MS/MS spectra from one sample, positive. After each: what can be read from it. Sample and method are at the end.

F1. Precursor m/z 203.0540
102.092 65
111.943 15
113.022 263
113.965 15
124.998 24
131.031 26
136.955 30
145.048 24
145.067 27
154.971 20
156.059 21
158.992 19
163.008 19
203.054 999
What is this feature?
Composition C6H12NaO6+; not identified further. This scan alone may not settle the call. (p = 0.91). tR 0.4 min.
Annotated peaks: 113.022 C3H6NaO3+ loss of C3H6O3 | 131.031 C3H8NaO4+ loss of C3H4O2 | 145.048 C4H10NaO4+ loss of C2H2O2 | 158.992 C3H4NaO6+ loss of C3H8 | 203.054 C6H12NaO6+ (precursor)

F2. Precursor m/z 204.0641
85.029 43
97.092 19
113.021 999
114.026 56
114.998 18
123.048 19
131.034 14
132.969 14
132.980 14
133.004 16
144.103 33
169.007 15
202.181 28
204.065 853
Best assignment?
[M+Na]+ of C9H11NO3; best candidate, uncertain: Adrenalone, CNCC(=O)c1ccc(O)c(O)c1. This scan alone may not settle the call. (p = 0.54). tR 0.3 min.
Structure candidates for C9H11NO3 [M+Na]+, most likely first: 0.54 Adrenalone, CNCC(=O)c1ccc(O)c(O)c1 | 0.46 something else
Annotated peaks: 85.029 C4H5O2+ loss of C5H6NNaO | 113.021 C3H6NaO3+ loss of C6H5N | 204.065 C9H11NNaO3+ (precursor)

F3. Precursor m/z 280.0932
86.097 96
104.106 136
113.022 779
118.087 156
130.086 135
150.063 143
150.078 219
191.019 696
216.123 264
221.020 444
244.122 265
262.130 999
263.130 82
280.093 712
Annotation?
Composition C8H20NNaO6P+; not identified further. This scan alone may not settle the call. Much of the strong signal is not assigned to this ion. tR 0.3 min.

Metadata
Sample origin: Homo sapiens
MS platform: maXis 4G
Preparation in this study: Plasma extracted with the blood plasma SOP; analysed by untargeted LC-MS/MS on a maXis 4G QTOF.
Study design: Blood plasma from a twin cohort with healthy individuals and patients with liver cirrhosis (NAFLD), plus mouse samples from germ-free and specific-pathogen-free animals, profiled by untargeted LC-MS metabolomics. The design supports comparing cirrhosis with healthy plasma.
Clinical group: healthy
Material: blood plasma
Dataset: Nobel twin study blood plasma
Accession: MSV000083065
